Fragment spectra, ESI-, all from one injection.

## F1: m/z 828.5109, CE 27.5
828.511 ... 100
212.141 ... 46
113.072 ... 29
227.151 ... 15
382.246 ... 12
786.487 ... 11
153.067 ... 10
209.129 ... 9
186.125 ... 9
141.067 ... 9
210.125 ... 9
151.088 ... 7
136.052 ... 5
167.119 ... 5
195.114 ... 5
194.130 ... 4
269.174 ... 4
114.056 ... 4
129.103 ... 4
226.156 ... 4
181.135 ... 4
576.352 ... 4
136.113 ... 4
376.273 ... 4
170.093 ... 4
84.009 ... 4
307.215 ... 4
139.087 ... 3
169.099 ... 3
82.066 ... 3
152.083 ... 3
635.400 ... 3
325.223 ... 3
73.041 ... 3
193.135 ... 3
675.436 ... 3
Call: Fragments with one fitting formula: 170.093 C7H12N3O2-, 169.099 C8H13N2O2-, 167.119 C9H15N2O-, 153.067 C7H9N2O2-, 152.083 C7H10N3O-, 151.088 C8H11N2O-, 141.067 C6H9N2O2-, 139.087 C7H11N2O-, 136.113 C9H14N-, 129.103 C6H13N2O-, 114.056 C5H8NO2-, 113.072 C5H9N2O-, 84.009 C3H2NO2-, 82.066 C5H8N-, 73.041 C2H5N2O-.

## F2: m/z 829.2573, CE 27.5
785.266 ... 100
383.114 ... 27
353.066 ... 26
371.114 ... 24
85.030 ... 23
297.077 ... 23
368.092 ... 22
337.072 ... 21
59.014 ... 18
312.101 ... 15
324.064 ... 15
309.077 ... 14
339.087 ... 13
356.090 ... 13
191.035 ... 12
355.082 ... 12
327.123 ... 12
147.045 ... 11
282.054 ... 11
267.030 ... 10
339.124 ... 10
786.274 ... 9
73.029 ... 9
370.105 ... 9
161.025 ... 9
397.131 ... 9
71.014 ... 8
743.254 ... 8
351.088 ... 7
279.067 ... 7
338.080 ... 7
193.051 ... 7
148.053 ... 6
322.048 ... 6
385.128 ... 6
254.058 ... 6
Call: Fragments with one fitting formula: 85.030 C4H5O2-, 73.029 C3H5O2-, 71.014 C3H3O2-, 59.014 C2H3O2-.

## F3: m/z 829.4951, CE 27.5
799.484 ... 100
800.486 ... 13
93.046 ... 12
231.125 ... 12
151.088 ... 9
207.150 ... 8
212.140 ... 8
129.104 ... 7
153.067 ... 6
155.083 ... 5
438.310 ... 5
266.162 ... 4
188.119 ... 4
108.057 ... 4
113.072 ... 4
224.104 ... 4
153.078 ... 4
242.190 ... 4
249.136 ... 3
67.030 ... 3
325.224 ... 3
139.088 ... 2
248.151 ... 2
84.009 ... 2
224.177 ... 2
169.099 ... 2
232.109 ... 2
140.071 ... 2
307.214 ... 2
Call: Mass differences fit CH2O to 799.484. Fragments with one fitting formula: 155.083 C7H11N2O2-, 153.067 C7H9N2O2-, 151.088 C8H11N2O-, 129.104 C6H13N2O-, 93.046 C5H5N2-.

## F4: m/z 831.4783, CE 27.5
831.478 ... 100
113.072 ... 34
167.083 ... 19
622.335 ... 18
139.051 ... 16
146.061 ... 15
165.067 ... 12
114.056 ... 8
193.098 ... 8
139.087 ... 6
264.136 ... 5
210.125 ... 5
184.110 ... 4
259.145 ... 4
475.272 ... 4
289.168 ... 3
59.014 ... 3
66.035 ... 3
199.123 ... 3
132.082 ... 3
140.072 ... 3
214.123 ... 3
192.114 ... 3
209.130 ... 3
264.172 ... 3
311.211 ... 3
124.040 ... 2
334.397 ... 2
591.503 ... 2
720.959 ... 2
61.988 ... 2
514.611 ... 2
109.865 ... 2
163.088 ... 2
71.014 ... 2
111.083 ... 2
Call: Fragments with one fitting formula: 167.083 C8H11N2O2-, 140.072 C7H10NO2-, 139.087 C7H11N2O-, 139.051 C6H7N2O2-, 132.082 C9H10N-, 124.040 C6H6NO2-, 114.056 C5H8NO2-, 113.072 C5H9N2O-, 71.014 C3H3O2-, 66.035 C4H4N-, 59.014 C2H3O2-.

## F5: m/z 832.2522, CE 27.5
161.025 ... 100 = C9H5O3-
769.256 ... 69
61.988 ... 42
133.030 ... 39 = C8H5O2-
135.045 ... 12 = C8H7O2-
113.025 ... 10 = C5H5O3-
59.014 ... 9 = C2H3O2-
770.260 ... 8
71.014 ... 7 = C3H3O2-
179.035 ... 6 = C9H7O4-
85.030 ... 5 = C4H5O2-
134.038 ... 4
89.025 ... 4
162.028 ... 3
132.022 ... 2
95.014 ... 2
131.035 ... 2
101.025 ... 2
160.017 ... 2
Call: Tentative composition C35H46NO22-.

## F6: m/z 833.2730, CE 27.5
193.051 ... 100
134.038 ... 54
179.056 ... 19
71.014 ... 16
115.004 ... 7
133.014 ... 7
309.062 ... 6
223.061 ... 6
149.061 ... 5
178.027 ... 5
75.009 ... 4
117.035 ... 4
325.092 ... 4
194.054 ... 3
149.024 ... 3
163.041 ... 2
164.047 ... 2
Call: Fragments with one fitting formula: 115.004 C4H3O4-, 71.014 C3H3O2-.

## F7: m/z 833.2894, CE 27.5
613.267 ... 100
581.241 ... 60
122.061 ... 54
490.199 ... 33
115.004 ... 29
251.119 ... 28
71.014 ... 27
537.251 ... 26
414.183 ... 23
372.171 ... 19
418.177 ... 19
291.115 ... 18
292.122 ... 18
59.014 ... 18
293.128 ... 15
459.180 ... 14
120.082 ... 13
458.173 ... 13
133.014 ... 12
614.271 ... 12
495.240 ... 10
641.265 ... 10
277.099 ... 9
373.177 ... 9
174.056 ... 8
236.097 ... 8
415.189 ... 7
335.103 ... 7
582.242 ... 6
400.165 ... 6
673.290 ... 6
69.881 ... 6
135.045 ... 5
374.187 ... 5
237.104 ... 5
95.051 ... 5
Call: Fragments with one fitting formula: 122.061 C7H8NO-, 120.082 C8H10N-, 115.004 C4H3O4-, 71.014 C3H3O2-, 59.014 C2H3O2-.

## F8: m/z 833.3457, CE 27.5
541.302 ... 100 = C28H45O10-
59.014 ... 18 = C2H3O2-
499.292 ... 15 = C26H43O9-
319.228 ... 10 = C20H31O3-
73.030 ... 9 = C3H5O2-
71.014 ... 7 = C3H3O2-
101.025 ... 6 = C4H5O3-
542.305 ... 6
481.280 ... 3
89.025 ... 3
113.025 ... 3
301.217 ... 2
85.030 ... 2
Call: Tentative composition C38H57O20-.

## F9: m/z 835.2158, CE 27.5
197.046 ... 100 = C9H9O5-
121.030 ... 30 = C7H5O2-
153.056 ... 25 = C8H9O3-
71.014 ... 11 = C3H3O2-
115.004 ... 8 = C4H3O4-
313.057 ... 6 = C13H13O9-
182.022 ... 5
138.032 ... 4
106.006 ... 2
198.049 ... 2
Call: Tentative composition C34H43O24-.

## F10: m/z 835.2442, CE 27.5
193.051 ... 100 = C10H9O4-
134.038 ... 75 = C8H6O2-•
767.241 ... 55
160.017 ... 35
175.040 ... 31 = C10H7O3-
150.032 ... 23 = C8H6O3-•
151.040 ... 21 = C8H7O3-
799.269 ... 16
123.045 ... 14 = C7H7O2-
161.025 ... 12 = C9H5O3-
178.027 ... 11 = C9H6O4-•
113.024 ... 10 = C5H5O3-
132.022 ... 9
149.061 ... 9 = C9H9O2-
59.014 ... 8 = C2H3O2-
135.046 ... 8 = C8H7O2-
89.024 ... 8 = C3H5O3-
71.014 ... 8 = C3H3O2-
85.030 ... 7 = C4H5O2-
133.030 ... 7 = C8H5O2-
179.036 ... 6 = C9H7O4-
131.035 ... 6 = C5H7O4-
149.025 ... 5 = C8H5O3-
117.035 ... 5 = C8H5O-
768.239 ... 5
191.057 ... 4 = C7H11O6-
489.162 ... 4
149.046 ... 3
233.067 ... 3
337.093 ... 3
591.193 ... 2
194.054 ... 2
101.025 ... 2
277.094 ... 2
87.009 ... 2
Call: Tentative composition C42H43O18-.

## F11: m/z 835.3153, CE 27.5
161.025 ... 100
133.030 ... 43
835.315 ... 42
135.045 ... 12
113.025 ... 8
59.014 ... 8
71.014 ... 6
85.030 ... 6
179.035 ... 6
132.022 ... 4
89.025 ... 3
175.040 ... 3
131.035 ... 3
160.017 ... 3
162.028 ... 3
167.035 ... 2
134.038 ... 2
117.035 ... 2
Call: Fragments with one fitting formula: 113.025 C5H5O3-, 85.030 C4H5O2-, 71.014 C3H3O2-, 59.014 C2H3O2-.

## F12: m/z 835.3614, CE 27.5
59.014 ... 100 = C2H3O2-
71.014 ... 8 = C3H3O2-
373.187 ... 6 = C18H29O8-
101.024 ... 5 = C4H5O3-
331.177 ... 4 = C16H27O7-
113.025 ... 4
89.024 ... 4
73.029 ... 3
85.030 ... 3
161.046 ... 2
Call: Tentative composition C38H59O20-.

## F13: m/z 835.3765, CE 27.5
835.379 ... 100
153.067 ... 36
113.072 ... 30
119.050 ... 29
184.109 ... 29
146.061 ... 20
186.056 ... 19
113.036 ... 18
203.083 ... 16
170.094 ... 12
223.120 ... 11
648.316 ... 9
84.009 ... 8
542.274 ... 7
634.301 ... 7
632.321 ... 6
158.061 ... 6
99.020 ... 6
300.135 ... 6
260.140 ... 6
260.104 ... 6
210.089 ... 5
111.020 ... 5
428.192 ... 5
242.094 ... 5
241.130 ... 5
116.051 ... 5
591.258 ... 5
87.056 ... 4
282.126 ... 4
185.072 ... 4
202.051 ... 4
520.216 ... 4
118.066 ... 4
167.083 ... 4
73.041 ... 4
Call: Fragments with one fitting formula: 170.094 C7H12N3O2-, 167.083 C8H11N2O2-, 153.067 C7H9N2O2-, 118.066 C8H8N-, 116.051 C8H6N-, 113.072 C5H9N2O-, 113.036 C4H5N2O2-, 111.020 C4H3N2O2-, 99.020 C3H3N2O2-, 87.056 C3H7N2O-, 84.009 C3H2NO2-, 73.041 C2H5N2O-.

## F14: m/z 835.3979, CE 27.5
183.139 ... 100 = C11H19O2-
835.398 ... 99 = precursor
59.014 ... 30 = C2H3O2-
71.014 ... 20 = C3H3O2-
101.025 ... 15 = C4H5O3-
89.024 ... 13 = C3H5O3-
165.129 ... 13 = C11H17O-
227.129 ... 10 = C12H19O4-
61.988 ... 9
113.024 ... 9 = C5H5O3-
209.119 ... 5 = C12H17O3-
73.029 ... 5 = C3H5O2-
85.030 ... 5 = C4H5O2-
625.272 ... 5 = C27H45O16-
87.009 ... 4 = C3H3O3-
817.390 ... 4 = C39H61O18-
119.035 ... 3
791.410 ... 3
83.014 ... 3
211.136 ... 3
221.067 ... 3
125.025 ... 3
72.993 ... 2
184.142 ... 2
792.541 ... 2
86.902 ... 2
81.035 ... 2
402.760 ... 2
111.082 ... 2
161.046 ... 2
305.087 ... 2
69.035 ... 2
84.082 ... 2
292.164 ... 2
Call: C39H63O19-; most likely C39H64O19 as [M-H]-. No structure assigned.

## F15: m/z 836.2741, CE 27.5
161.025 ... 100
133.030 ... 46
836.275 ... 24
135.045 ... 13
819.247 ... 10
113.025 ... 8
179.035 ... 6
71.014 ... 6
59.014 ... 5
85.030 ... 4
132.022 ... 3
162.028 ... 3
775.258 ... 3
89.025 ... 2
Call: Mass differences fit NH3 to 819.247. Fragments with one fitting formula: 113.025 C5H5O3-, 71.014 C3H3O2-.

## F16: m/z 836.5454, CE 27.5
317.212 ... 100 = C20H29O3-
279.233 ... 18 = C18H31O2-
504.310 ... 15 = C25H47NO7P-
318.216 ... 6
221.155 ... 5 = C14H21O2-
Call: Probably PC 38:6;O2, C46H80NO10P, as [M-H]-.

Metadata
Source given for the study: Leonurus japonicus
Instrument: Q Exactive
Data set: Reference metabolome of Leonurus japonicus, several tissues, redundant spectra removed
